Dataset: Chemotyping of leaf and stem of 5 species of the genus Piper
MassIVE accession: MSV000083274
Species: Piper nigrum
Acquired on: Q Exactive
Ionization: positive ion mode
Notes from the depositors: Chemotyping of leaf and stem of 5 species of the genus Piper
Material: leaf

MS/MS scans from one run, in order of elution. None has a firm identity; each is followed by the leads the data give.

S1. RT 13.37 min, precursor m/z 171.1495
strong (>30%): 88.953 89.072 [C3H9N2O+ loss of C6H10] 171.149 [precursor]
medium (5-30%): 72.045 [C3H6NO+ loss of C6H13N] 83.086 [C6H11+ loss of C3H8N2O] 97.008 106.964 113.964 130.008 148.018
weak (<5%): 107.086 [C8H11+ loss of CH8N2O] 120.024 125.097 128.951 129.953 129.979 130.017 147.990 153.091
Identity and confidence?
Tentatively 3-Cyclohexyl-1,1-dimethylurea, CN(C)C(=O)NC1CCCCC1 (C9H18N2O, [M+H]+).
Candidates for C9H18N2O [M+H]+, with the chance of each: 3-Cyclohexyl-1,1-dimethylurea, CN(C)C(=O)NC1CCCCC1: 52%; none of these: 48%

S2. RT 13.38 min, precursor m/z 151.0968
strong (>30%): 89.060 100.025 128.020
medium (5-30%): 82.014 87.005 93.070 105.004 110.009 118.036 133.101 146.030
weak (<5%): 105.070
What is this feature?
Ion formula C6H15O4+; adduct and structure open. Some main peaks are unassigned, so the spectrum may be mixed.

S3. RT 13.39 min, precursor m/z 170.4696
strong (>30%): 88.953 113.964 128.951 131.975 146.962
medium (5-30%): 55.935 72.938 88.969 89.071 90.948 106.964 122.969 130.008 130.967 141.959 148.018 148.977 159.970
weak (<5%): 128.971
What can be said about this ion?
Reads as inorganic or metal-containing ion.

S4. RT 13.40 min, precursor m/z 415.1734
strong (>30%): 231.099 [C12H16NaO3+] 383.147 [C20H24NaO6+ loss of CH4O] 415.173 [precursor]
medium (5-30%): 153.055 [C8H9O3+] 175.036 [C8H8NaO3+] 253.068 [C10H14NaO6+]
weak (<5%): 125.060 133.904
Annotation?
Ion formula probably C21H28NaO7+.

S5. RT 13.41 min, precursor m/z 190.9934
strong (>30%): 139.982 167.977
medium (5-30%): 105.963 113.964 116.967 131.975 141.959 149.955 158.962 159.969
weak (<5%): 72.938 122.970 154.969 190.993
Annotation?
Reads as inorganic or metal-containing ion.

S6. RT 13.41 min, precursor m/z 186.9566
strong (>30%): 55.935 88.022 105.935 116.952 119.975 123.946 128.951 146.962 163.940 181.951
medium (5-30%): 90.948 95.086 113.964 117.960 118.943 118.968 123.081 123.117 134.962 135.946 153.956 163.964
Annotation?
Reads as inorganic or metal-containing ion.

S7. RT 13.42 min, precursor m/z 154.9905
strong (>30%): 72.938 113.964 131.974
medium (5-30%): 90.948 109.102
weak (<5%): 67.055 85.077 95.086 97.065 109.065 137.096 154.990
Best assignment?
Reads as inorganic or metal-containing ion.

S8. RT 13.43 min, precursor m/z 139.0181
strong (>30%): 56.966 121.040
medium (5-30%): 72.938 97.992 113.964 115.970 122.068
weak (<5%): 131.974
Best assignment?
Probably not a sample metabolite as such: calcium adduct ion, CaC4H7N2O+.

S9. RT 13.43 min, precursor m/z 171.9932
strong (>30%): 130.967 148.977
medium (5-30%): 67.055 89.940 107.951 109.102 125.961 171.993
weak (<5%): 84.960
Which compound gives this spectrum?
Reads as inorganic or metal-containing ion.

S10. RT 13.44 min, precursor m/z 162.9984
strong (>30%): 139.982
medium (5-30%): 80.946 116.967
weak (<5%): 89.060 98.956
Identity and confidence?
Reads as inorganic or metal-containing ion.

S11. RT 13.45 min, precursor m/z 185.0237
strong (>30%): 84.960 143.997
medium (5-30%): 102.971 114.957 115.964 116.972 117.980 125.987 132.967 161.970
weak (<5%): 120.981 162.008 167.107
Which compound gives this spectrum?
Reads as inorganic or metal-containing ion.

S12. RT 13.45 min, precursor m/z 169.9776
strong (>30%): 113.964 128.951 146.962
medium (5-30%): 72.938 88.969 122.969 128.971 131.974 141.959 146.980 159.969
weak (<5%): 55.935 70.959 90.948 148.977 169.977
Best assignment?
Reads as inorganic or metal-containing ion.

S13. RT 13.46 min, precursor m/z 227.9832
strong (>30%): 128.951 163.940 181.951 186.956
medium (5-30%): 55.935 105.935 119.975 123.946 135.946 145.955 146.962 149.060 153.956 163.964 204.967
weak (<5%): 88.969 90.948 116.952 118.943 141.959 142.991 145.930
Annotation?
Reads as inorganic or metal-containing ion.

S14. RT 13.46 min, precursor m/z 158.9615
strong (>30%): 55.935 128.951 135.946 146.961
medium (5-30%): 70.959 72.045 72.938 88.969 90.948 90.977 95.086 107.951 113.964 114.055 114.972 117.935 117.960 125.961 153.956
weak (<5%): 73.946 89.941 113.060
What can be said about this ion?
Reads as inorganic or metal-containing ion.

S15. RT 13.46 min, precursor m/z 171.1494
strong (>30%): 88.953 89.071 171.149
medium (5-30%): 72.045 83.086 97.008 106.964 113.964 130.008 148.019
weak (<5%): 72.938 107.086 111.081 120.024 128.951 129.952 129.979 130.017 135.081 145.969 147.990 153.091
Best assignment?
Tentatively 3-Cyclohexyl-1,1-dimethylurea, CN(C)C(=O)NC1CCCCC1 (C9H18N2O, [M+H]+).

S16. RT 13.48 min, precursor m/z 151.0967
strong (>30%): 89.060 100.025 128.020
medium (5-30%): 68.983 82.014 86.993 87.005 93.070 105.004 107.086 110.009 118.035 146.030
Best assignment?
Ion formula C6H15O4+; adduct and structure open. Some main peaks are unassigned, so the spectrum may be mixed.

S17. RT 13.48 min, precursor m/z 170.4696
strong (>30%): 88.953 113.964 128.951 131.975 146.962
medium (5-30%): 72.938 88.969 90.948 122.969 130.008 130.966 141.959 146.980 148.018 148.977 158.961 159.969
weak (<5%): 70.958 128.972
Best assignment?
Reads as inorganic or metal-containing ion.

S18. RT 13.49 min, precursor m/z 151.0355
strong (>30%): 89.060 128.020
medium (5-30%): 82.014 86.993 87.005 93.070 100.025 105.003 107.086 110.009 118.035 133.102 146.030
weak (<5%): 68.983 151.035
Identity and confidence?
Probably not a sample metabolite as such: magnesium adduct ion, MgC5H7N2O2+.

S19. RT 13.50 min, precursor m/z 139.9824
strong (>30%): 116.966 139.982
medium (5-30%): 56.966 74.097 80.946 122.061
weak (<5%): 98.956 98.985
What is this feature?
Reads as inorganic or metal-containing ion.

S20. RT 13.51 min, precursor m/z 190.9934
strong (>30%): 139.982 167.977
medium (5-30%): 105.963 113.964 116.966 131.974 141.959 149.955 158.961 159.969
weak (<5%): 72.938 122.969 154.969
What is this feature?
Reads as inorganic or metal-containing ion.

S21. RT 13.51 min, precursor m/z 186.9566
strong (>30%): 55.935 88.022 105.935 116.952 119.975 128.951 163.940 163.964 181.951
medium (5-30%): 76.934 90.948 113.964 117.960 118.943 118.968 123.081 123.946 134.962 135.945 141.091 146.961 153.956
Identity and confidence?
Reads as inorganic or metal-containing ion.

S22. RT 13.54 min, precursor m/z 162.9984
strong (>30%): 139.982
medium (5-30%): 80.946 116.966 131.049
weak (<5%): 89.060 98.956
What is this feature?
Reads as inorganic or metal-containing ion.
